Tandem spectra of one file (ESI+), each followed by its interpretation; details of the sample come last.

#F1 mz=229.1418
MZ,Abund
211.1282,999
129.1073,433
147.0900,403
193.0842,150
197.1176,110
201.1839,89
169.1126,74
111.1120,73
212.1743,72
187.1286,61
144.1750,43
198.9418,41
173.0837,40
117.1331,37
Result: Best ion formula, uncertain: C12H21O4+. A better scan would help confirm this. Retention 10.9 min.

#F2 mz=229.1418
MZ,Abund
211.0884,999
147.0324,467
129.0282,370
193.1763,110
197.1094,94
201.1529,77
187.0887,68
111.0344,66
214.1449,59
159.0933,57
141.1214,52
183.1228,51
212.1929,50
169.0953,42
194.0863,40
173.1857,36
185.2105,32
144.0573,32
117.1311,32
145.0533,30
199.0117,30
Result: Best ion formula, uncertain: C12H21O4+. A better scan would help confirm this. Some main peaks are unassigned, so the spectrum may be mixed. Retention 10.9 min.

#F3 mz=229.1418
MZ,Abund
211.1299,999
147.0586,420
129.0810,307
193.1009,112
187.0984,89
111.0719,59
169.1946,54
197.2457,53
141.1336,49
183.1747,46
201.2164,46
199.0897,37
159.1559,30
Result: Likely formula C12H20O4 ([M+H]+, ion C12H21O4+). Retention 10.9 min.

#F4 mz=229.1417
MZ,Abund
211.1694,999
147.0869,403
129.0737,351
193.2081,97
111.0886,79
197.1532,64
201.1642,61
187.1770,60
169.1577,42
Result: Best ion formula, uncertain: C12H21O4+. A better scan would help confirm this. Some main peaks are unassigned, so the spectrum may be mixed. Retention 11.0 min.

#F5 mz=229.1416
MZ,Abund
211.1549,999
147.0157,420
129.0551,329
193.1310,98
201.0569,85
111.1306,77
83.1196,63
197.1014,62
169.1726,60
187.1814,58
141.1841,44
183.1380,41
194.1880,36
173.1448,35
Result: Best ion formula, uncertain: C12H21O4+. A better scan would help confirm this. Some main peaks are unassigned, so the spectrum may be mixed. Retention 11.0 min.

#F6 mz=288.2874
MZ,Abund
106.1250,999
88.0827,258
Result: Best ion formula, uncertain: C17H38NO2+. A better scan would help confirm this. Some main peaks are unassigned, so the spectrum may be mixed. Retention 11.0 min.

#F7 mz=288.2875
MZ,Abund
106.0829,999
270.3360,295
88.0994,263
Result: Best ion formula, uncertain: C17H38NO2+. Some main peaks are unassigned, so the spectrum may be mixed. Retention 11.0 min.

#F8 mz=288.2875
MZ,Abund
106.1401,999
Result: Best ion formula, uncertain: C17H38NO2+. A better scan would help confirm this. Some main peaks are unassigned, so the spectrum may be mixed. Retention 11.0 min.

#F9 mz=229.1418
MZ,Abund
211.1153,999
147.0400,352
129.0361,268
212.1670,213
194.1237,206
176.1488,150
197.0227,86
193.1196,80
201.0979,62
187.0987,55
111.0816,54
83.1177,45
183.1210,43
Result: Best ion formula, uncertain: C12H21O4+. A better scan would help confirm this. Some main peaks are unassigned, so the spectrum may be mixed. Retention 11.0 min.

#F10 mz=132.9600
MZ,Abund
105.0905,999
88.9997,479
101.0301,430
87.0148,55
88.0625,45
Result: Likely inorganic or metal-containing ion. A better scan would help confirm this. Retention 11.1 min.

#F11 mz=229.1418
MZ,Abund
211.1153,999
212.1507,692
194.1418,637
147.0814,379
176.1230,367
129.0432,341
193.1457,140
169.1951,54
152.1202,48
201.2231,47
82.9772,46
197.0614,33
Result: Best ion formula, uncertain: C12H21O4+. A better scan would help confirm this. Some main peaks are unassigned, so the spectrum may be mixed. Retention 11.1 min.

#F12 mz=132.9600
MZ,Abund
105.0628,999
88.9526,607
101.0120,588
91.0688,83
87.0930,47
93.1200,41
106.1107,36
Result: Likely inorganic or metal-containing ion. A better scan would help confirm this. Retention 11.1 min.

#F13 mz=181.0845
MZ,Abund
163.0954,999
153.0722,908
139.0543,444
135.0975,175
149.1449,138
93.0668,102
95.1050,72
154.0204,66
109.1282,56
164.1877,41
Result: Best ion formula, uncertain: C10H13O3+. A better scan would help confirm this. Some main peaks are unassigned, so the spectrum may be mixed. Retention 11.1 min.

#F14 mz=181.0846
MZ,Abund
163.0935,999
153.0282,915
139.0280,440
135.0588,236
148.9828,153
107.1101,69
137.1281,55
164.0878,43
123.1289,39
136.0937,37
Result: Best ion formula, uncertain: C10H13O3+. A better scan would help confirm this. Some main peaks are unassigned, so the spectrum may be mixed. Retention 11.2 min.

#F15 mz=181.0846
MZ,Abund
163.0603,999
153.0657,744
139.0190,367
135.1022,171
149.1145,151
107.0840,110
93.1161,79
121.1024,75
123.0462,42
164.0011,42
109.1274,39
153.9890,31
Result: Best ion formula, uncertain: C10H13O3+. A better scan would help confirm this. Some main peaks are unassigned, so the spectrum may be mixed. Retention 11.2 min.

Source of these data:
Organism or sample type: Homo sapiens
Mass spectrometer: LTQ Orbitrap Velos (Thermo Scientific)
Sample: material: maternal plasma
Dataset: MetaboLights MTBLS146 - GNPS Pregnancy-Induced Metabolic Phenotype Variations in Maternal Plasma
Tags: Homo sapiens
